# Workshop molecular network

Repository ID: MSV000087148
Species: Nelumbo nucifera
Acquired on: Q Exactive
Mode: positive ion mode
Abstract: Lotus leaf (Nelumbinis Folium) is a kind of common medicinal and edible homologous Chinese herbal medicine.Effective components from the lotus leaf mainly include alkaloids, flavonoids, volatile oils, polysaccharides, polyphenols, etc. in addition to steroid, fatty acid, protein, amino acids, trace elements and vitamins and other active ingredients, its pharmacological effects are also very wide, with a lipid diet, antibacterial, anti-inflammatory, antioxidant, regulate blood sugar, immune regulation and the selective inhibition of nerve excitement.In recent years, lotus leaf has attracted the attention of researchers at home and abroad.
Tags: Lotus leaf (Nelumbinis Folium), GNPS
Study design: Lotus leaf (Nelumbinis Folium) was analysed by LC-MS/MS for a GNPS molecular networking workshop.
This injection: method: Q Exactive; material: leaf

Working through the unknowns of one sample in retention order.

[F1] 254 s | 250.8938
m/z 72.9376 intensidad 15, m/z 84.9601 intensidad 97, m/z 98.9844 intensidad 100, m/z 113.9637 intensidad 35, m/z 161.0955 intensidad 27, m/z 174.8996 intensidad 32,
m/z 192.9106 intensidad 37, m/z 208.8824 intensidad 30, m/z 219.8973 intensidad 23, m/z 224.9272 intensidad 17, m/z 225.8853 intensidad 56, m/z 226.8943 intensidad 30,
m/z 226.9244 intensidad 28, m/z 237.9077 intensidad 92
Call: Likely inorganic or metal-containing ion. (p = 0.65)

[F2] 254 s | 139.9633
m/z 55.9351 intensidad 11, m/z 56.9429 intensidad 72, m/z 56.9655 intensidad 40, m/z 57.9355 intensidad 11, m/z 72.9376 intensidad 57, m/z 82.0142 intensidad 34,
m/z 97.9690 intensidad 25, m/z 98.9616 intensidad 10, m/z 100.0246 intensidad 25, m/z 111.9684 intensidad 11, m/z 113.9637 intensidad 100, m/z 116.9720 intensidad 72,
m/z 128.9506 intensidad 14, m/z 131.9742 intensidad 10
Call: Likely inorganic or metal-containing ion. (p = 0.80)

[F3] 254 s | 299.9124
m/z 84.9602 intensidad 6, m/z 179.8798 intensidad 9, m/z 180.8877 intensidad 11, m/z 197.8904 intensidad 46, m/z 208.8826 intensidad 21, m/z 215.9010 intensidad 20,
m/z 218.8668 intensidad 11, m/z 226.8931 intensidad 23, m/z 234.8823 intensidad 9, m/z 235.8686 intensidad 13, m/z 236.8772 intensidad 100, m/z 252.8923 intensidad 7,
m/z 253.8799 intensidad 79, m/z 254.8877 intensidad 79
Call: Likely inorganic or metal-containing ion. (p = 0.80)
